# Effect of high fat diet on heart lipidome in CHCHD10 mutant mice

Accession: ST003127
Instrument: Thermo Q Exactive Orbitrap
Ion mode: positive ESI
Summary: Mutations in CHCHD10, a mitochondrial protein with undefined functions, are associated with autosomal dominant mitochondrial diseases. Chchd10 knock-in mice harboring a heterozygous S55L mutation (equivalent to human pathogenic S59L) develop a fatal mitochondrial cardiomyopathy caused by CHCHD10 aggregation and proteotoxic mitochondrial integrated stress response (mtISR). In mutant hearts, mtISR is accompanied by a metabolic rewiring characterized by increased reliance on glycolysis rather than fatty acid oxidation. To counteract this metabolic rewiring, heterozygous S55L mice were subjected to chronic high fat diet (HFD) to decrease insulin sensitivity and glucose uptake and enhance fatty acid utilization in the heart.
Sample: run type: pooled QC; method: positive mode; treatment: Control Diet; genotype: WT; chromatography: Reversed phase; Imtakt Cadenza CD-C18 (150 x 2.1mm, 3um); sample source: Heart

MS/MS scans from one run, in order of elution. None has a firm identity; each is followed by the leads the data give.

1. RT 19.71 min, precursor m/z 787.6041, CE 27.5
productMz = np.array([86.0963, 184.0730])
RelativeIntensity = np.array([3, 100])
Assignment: The ion is C44H85NO8P+. Class: Glycerophospholipids. What was isolated is the M+1 isotope of that ion.

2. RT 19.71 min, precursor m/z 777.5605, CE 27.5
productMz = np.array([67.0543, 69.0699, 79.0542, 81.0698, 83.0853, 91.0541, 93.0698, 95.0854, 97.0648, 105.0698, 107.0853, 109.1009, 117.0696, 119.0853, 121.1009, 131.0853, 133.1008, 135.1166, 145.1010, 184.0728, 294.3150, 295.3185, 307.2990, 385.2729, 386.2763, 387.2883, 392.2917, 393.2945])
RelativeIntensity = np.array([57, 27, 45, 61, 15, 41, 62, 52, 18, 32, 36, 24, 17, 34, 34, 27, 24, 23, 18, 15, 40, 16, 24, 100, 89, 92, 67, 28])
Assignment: The ion is C45H79NO7P+. Class: Glycerophospholipids. What was isolated is the M+1 isotope of that ion.

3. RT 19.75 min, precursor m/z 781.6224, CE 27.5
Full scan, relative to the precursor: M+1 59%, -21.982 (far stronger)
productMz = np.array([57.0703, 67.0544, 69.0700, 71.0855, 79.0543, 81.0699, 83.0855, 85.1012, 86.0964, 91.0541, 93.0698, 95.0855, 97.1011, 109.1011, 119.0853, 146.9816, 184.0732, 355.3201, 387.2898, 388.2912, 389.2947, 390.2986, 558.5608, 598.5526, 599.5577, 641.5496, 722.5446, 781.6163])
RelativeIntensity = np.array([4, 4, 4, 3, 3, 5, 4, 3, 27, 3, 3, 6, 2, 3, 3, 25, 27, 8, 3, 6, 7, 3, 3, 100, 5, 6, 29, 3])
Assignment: Fragments with one fitting formula: 95.0855 C7H11+, 86.0964 C5H12N+, 81.0699 C6H9+. No confident formula. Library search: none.
